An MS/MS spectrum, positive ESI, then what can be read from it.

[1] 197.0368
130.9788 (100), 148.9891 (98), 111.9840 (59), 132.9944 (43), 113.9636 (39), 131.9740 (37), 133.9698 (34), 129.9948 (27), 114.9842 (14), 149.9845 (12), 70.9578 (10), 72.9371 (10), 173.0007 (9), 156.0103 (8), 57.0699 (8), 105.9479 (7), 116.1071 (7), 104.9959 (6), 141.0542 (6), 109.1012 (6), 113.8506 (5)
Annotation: No formula scored well. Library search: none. Observed at 464 s.

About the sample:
Organism or sample type: Staphylococcus aureus
Mass spectrometer: Q Exactive Plus
Study design: Staphylococcus aureus lipoprotein Lpl1 from strain SA113 was digested with trypsin and the resulting lipopeptides analysed by LC-MS/MS to determine their lipid moiety structures (diacyl and triacyl).
Material: purified lipoprotein Lpl1 tryptic digest
Strain: SA113
Extract: trypsin digest in MeOH/H2O 1:1
Title: Staphylococcus aureus lipopeptides
Repository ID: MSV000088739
